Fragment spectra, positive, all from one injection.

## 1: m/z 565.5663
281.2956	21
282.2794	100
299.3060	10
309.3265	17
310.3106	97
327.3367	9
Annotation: Likely N-[2-(hexadecanoylamino)ethyl]octadecanamide, CCCCCCCCCCCCCCCCCC(=O)NCCNC(=O)CCCCCCCCCCCCCCC or a close isomer (C36H72N2O2, [M+H]+). Class: Fatty Acyls. Retention time: 980 s.
Annotated peaks: 327.3367 C20H43N2O+; 310.3106 C20H40NO+; 309.3265 C20H41N2+; 299.3060 C18H39N2O+; 282.2794 C18H36NO+; 281.2956 C18H37N2+
Candidates for C36H72N2O2 [M+H]+, with the chance of each: 0.73 N-[2-(hexadecanoylamino)ethyl]octadecanamide, CCCCCCCCCCCCCCCCCC(=O)NCCNC(=O)CCCCCCCCCCCCCCC; 0.27 not listed

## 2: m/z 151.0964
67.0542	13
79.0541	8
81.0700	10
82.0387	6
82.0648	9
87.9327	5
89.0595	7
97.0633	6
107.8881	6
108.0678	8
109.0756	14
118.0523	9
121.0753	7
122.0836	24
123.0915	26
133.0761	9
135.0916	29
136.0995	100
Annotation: Composition C6H15O4+; not identified further. This scan alone may not settle the call. Some main peaks are unassigned, so the spectrum may be mixed. Retention time: 981 s.

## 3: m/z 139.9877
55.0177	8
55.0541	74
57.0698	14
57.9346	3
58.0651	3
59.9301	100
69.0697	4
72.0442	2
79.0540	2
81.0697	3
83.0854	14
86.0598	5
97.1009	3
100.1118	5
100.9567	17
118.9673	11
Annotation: Reads as inorganic or metal-containing ion. This scan alone may not settle the call. Retention time: 982 s.

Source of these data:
Sample origin: Piper
Instrument: Orbitrap ID-X
Preparation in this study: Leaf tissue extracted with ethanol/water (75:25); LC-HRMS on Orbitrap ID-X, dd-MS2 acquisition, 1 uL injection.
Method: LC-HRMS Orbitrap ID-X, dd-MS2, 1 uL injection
Material: leaf
Extract: ethanol/water 75:25
Dataset: Piper Plants LC-HRMS Screening
Tags: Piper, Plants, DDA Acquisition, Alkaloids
